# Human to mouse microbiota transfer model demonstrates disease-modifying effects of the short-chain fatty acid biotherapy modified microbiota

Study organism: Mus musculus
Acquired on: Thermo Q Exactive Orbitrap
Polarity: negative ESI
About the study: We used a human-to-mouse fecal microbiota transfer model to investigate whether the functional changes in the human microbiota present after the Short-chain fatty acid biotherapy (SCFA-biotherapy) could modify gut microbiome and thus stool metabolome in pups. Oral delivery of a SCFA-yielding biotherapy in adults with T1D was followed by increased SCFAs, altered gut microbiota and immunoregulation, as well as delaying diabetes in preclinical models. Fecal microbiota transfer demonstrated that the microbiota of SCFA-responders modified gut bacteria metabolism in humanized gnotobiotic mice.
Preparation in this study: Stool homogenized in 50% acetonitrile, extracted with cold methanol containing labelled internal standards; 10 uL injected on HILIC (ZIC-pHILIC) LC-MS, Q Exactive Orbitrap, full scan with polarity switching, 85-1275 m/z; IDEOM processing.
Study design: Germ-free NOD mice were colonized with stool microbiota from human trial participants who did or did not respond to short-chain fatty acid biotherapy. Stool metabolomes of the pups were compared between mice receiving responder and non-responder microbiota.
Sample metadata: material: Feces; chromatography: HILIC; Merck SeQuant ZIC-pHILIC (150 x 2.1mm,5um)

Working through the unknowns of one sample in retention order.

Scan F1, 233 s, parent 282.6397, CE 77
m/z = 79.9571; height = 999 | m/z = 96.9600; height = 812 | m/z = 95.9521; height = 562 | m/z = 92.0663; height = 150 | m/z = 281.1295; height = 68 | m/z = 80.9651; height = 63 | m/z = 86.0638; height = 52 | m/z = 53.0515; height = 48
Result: Likely inorganic or metal-containing ion. (p = 0.80) The spectrum may be mixed.

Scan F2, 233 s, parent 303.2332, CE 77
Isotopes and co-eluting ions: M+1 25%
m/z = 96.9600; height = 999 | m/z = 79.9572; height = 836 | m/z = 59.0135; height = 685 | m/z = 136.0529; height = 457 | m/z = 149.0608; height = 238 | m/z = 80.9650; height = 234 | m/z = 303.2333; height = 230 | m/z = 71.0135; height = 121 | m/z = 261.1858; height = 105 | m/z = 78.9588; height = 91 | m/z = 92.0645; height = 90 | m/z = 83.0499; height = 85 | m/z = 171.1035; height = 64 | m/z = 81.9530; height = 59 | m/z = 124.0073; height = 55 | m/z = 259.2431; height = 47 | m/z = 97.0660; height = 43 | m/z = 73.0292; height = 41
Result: Fragment formulas: 261.1858 C17H25O2-, 149.0608 C9H9O2-, 71.0135 C3H3O2-, 59.0135 C2H3O2-. Best ion formula, uncertain: C20H31O2-. Much of the strong signal is not assigned to this ion.

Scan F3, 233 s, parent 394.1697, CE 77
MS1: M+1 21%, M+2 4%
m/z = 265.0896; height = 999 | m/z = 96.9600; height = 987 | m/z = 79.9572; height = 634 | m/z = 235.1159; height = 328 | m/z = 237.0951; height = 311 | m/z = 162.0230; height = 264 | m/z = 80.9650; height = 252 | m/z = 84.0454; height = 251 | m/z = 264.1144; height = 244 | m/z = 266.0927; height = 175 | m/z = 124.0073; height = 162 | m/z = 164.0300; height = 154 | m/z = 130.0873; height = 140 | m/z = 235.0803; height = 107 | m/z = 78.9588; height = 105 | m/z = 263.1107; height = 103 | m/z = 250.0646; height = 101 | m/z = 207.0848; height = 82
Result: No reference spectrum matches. Formula candidates: C20H28NO5S- 0.49. Low-mass fragments fit 130.0873 C6H12NO2-, 84.0454 C4H6NO-.

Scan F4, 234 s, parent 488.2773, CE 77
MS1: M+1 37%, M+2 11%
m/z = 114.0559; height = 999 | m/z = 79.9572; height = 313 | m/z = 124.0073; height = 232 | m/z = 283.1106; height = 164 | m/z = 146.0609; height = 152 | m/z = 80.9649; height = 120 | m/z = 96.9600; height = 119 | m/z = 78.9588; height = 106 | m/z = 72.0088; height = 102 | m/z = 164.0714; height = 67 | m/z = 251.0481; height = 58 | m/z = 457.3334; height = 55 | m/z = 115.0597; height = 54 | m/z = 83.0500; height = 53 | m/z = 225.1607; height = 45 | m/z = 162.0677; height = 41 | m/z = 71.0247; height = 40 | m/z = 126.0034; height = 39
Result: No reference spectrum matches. No formula scored well. Low-mass fragments fit 114.0559 C5H8NO2-, 83.0500 C5H7O-, 72.0088 C2H2NO2-.

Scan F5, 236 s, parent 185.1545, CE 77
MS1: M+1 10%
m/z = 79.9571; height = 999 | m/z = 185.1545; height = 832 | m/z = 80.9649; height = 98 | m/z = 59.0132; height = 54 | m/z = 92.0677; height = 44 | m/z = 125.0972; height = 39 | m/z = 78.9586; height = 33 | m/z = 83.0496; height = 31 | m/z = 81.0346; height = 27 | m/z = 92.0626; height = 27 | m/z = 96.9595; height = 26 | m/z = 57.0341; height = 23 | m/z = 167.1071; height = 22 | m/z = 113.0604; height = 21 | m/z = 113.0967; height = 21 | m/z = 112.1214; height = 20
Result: Composition C11H21O2-; not identified further. Much of the strong signal is not assigned to this ion.

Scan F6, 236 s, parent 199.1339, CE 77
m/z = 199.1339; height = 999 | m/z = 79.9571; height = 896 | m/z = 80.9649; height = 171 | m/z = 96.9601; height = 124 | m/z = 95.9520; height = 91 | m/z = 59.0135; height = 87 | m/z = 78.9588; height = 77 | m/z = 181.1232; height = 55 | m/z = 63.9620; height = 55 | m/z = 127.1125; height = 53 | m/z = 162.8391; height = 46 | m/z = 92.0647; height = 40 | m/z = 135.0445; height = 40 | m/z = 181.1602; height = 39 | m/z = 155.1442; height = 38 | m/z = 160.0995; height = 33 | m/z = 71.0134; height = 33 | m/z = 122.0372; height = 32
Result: Fragment formulas: 181.1232 C11H17O2-, 127.1125 C8H15O-, 59.0135 C2H3O2-. Best ion formula, uncertain: C11H19O3-. The spectrum may be mixed.

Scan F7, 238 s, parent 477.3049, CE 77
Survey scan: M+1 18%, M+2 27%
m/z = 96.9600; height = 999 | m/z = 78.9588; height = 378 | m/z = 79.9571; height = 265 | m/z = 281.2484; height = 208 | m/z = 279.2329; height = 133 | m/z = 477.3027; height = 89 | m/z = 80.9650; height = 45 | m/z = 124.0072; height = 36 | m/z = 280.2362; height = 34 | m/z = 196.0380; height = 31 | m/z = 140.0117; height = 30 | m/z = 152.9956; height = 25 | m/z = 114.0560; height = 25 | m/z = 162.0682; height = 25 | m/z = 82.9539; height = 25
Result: [M-H]- of C28H46O4S; probably CC(C)C(C)C=CC(C)C1CCC2C3CC=C4CC(OS(=O)(=O)O)CCC4(C)C3CCC12C or a near isomer. Likely class: Steroids and steroid derivatives. (p = 0.82).
Ranked candidates for C28H46O4S [M-H]-: CC(C)C(C)C=CC(C)C1CCC2C3CC=C4CC(OS(=O)(=O)O)CCC4(C)C3CCC12C (0.20); C=CC(C)CCCC(C)C1CCC2C3CC=C4CC(OS(=O)(=O)O)CCC4(C)C3CCC12C (0.04); not listed (0.76)

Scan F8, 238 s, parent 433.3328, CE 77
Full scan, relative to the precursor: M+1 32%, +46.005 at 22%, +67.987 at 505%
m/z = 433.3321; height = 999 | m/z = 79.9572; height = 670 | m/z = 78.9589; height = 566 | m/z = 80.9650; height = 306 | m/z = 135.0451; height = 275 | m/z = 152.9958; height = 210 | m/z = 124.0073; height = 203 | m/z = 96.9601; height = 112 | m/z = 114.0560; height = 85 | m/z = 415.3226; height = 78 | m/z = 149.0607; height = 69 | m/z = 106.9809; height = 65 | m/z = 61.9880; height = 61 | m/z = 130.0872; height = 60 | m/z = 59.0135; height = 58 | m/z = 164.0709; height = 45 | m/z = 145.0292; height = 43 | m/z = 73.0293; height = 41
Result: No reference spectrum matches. No formula scored well. Precursor loses H2O to 415.3226. Low-mass fragments fit 130.0872 C6H12NO2-, 114.0560 C5H8NO2-, 73.0293 C3H5O2-, 59.0135 C2H3O2-.

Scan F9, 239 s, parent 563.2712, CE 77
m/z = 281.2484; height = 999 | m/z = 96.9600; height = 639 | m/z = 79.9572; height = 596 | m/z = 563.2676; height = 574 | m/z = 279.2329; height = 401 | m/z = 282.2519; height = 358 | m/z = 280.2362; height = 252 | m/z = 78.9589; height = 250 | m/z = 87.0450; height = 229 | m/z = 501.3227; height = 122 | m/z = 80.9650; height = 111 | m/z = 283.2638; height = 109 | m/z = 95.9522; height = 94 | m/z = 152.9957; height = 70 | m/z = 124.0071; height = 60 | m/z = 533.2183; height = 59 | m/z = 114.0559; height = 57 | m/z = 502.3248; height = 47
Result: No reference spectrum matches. No formula scored well. Low-mass fragments fit 114.0559 C5H8NO2-, 87.0450 C4H7O2-. The spectrum may be mixed.

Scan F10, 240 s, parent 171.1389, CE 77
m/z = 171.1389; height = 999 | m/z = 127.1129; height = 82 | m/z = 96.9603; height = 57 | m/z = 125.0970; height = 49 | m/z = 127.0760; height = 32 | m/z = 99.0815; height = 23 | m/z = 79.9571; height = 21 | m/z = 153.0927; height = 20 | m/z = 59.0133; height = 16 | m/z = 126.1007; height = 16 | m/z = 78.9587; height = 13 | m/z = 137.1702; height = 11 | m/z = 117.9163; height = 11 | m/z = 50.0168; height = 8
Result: Best ion formula, uncertain: C10H19O2-. This spectrum alone may not be enough to confirm it. (p = 0.84) The spectrum may be mixed.

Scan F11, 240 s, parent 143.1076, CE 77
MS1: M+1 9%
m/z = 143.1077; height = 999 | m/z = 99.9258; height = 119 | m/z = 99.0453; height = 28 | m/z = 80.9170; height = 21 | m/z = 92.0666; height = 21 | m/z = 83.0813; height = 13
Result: Ion C8H15O2-, likely [M-H]- of C8H16O2; structure open.

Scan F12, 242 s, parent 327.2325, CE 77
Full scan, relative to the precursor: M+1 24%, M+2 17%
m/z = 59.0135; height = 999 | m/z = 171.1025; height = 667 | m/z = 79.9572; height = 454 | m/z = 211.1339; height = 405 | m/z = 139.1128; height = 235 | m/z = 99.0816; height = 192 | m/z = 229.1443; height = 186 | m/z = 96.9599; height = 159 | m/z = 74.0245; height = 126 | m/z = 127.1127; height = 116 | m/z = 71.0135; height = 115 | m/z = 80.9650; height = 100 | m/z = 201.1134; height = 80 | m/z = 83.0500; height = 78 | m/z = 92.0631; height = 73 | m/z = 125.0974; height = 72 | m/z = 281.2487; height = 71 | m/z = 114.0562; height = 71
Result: Best ion formula, uncertain: C22H31O2-. This spectrum alone may not be enough to confirm it. Much of the strong signal is not assigned to this ion.

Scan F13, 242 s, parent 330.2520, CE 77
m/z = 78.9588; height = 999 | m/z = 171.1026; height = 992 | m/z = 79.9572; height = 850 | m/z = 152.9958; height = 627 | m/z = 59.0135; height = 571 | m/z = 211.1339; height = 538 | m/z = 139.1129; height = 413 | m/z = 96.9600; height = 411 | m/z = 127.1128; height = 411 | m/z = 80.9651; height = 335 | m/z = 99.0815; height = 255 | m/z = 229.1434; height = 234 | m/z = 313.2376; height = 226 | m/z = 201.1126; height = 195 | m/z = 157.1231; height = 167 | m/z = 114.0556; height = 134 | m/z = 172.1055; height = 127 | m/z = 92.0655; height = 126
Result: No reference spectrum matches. No formula scored well. Low-mass fragments fit 139.1129 C9H15O-, 127.1128 C8H15O-, 114.0556 C5H8NO2-, 99.0815 C6H11O-, 59.0135 C2H3O2-.

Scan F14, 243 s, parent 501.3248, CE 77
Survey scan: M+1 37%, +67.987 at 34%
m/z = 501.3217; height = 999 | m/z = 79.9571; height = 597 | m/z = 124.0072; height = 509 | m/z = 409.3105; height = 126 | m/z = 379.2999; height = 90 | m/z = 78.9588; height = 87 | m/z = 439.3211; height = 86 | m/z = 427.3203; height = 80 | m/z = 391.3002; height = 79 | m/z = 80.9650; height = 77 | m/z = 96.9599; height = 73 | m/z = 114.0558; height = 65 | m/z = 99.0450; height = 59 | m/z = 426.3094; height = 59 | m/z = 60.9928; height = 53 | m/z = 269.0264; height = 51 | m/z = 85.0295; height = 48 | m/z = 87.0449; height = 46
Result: Peaks explained: 439.3211 C29H43O3-, 409.3105 C28H41O2-, 379.2999 C27H39O-. Composition C30H45O6-; not identified further.

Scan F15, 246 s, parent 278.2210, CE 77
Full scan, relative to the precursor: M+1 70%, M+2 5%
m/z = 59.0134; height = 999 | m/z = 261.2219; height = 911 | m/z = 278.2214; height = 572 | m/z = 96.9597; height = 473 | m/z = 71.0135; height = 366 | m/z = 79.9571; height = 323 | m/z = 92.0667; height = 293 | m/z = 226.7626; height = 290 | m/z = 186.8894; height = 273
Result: Best ion formula, uncertain: C18H29O2-. The selected precursor is its M+1 isotope peak.
